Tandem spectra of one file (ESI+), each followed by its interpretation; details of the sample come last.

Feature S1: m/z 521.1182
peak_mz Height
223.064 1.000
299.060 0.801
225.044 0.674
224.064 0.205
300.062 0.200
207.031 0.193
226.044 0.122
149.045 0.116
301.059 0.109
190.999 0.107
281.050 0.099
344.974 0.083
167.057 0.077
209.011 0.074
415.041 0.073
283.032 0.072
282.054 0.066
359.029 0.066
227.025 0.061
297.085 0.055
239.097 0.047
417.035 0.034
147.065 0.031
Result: Reads as siloxane background ion. (p = 0.95). Observed at 8.0 min.

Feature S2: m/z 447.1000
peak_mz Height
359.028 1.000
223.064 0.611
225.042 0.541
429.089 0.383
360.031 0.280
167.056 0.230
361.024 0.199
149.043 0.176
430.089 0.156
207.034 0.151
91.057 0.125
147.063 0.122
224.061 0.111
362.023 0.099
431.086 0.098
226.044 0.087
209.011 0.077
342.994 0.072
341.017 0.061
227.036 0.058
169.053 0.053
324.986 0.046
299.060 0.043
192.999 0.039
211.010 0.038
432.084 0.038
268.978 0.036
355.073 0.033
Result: Reads as siloxane background ion. (p = 0.95). Observed at 8.3 min.

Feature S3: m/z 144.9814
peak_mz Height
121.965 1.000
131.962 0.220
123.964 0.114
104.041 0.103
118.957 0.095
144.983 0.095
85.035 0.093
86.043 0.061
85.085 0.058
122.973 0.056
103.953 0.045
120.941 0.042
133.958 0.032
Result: Reads as inorganic or metal-containing ion. (p = 0.80). Observed at 8.4 min.

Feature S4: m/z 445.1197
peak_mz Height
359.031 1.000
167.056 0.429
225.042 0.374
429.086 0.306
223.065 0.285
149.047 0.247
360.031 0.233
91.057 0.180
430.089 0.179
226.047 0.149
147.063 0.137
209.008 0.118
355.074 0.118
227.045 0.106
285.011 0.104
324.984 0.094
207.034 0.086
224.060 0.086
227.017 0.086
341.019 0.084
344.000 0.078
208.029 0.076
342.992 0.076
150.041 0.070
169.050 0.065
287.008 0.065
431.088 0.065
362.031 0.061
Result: Reads as siloxane background ion. (p = 0.95). Observed at 8.4 min.

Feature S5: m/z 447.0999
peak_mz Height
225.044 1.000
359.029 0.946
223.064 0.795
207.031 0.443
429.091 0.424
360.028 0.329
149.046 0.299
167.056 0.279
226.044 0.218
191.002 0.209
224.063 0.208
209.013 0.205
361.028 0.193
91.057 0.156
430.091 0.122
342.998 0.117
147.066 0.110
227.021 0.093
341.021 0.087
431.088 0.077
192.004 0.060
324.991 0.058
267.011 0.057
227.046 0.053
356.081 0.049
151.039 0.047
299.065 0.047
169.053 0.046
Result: Reads as siloxane background ion. (p = 0.95). Observed at 8.8 min.

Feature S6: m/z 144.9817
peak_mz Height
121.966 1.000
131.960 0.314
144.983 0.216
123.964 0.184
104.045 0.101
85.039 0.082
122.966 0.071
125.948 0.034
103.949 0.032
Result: Reads as inorganic or metal-containing ion. (p = 0.80). Observed at 9.0 min.

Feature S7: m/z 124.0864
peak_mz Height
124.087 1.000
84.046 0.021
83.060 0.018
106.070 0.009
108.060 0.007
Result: Ion formula probably C6H10N3+. Observed at 9.2 min.

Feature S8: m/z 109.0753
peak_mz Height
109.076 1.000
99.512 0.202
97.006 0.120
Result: Ion formula probably C6H9N2+. This scan alone may not settle the call. Observed at 9.3 min.

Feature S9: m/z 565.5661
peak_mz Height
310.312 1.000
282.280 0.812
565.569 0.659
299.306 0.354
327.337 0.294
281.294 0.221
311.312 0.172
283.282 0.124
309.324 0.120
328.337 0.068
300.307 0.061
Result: [M+H]+ of C36H72N2O2; probably N-[2-(hexadecanoylamino)ethyl]octadecanamide, CCCCCCCCCCCCCCCCCC(=O)NCCNC(=O)CCCCCCCCCCCCCCC or a near isomer. Class: Fatty Acyls. (p = 0.73). Observed at 9.6 min.
Assigned peaks: 565.569 = precursor | 327.337 = C20H43N2O+ | 310.312 = C20H40NO+ | 309.324 = C20H41N2+ | 299.306 = C18H39N2O+ | 282.280 = C18H36NO+ | 281.294 = C18H37N2+
Possible structures for C36H72N2O2 [M+H]+ (probability): 0.73 N-[2-(hexadecanoylamino)ethyl]octadecanamide, CCCCCCCCCCCCCCCCCC(=O)NCCNC(=O)CCCCCCCCCCCCCCC | 0.27 other

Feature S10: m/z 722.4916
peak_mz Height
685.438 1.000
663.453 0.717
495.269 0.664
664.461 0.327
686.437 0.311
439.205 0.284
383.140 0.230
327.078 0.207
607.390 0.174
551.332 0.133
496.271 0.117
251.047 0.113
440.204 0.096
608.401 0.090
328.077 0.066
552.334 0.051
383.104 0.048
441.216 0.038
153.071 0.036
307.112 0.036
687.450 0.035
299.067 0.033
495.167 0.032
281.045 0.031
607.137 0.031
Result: Ion formula probably C44H69NO5P+. Observed at 9.6 min.

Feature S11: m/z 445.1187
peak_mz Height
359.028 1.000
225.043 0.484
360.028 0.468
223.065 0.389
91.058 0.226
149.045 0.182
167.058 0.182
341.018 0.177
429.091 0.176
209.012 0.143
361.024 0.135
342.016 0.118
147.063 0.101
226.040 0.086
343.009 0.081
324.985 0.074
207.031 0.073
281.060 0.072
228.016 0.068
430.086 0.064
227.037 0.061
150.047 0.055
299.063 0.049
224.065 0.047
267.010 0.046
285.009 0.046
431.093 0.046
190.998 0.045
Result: Ion formula probably C20H26KN2O5S+. This scan alone may not settle the call. (p = 0.73). Observed at 9.6 min.
Assigned peaks: 361.024 = C14H14KN2O5S+ (loss of C6H12) | 360.028 = C15H15KNO5S+ (loss of C5H11N) | 342.016 = C15H13KNO4S+ | 285.009 = C12H10KN2O2S+ | 267.010 = C10H12KO4S+ | 227.037 = C10H11O4S+ | 223.065 = C9H16KN2S+ | 209.012 = C7H10KN2OS+ | 167.058 = C6H12KN2O+ | 149.045 = C5H9O5+ | 91.058 = C4H11S+

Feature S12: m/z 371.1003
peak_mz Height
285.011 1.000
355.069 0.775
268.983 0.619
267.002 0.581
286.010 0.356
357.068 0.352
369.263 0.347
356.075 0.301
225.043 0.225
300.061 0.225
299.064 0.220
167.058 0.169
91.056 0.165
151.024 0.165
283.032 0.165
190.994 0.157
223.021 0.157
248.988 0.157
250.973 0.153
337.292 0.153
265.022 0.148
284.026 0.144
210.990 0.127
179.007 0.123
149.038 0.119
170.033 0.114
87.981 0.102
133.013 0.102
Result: Reads as siloxane background ion. (p = 0.95). Observed at 9.6 min.

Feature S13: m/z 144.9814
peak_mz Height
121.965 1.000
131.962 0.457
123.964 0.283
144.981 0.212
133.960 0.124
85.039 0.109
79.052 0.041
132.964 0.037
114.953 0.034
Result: Reads as inorganic or metal-containing ion. (p = 0.80). Observed at 9.6 min.

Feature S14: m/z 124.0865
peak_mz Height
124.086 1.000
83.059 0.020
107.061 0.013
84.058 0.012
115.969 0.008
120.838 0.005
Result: The ion is C6H10N3+. This scan alone may not settle the call. Observed at 9.7 min.

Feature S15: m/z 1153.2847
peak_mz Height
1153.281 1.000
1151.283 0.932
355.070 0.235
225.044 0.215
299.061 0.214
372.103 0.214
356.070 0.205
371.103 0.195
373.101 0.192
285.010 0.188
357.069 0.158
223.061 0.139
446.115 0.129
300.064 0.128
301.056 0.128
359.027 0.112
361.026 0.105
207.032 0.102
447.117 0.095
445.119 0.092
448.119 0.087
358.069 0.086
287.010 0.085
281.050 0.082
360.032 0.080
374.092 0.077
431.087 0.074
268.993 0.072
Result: Reads as siloxane background ion. (p = 0.95). Observed at 9.7 min.

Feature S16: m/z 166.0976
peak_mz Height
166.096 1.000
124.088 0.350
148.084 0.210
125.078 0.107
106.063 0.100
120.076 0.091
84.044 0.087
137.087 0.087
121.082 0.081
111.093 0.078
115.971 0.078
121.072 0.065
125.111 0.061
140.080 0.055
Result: Ion formula probably C8H12N3O+. Observed at 9.8 min.

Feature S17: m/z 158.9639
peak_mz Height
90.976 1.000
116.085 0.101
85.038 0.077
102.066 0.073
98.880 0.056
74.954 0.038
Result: Likely salt cluster ion: C2H2O4Na3+. This scan alone may not settle the call. (p = 0.94). Observed at 9.9 min.

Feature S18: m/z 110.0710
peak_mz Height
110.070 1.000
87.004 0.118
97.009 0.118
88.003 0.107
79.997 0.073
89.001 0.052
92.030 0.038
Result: Ion formula probably C5H8N3+. Observed at 9.9 min.

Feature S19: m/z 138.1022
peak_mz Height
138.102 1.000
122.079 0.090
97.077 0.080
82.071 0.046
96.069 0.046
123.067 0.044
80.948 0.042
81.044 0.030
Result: Ion formula probably C7H12N3+. Observed at 10.0 min.

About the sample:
Study organism: Homo sapiens
Acquired on: maXis
Material: culture supernatant
Method: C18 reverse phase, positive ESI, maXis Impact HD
Setting: anaerobic
Extract: SPE, 100% methanol elution
Medium: tryptic soy broth
Strain: Fusobacterium sp. CM21
Project: HMP cultures full set
Repository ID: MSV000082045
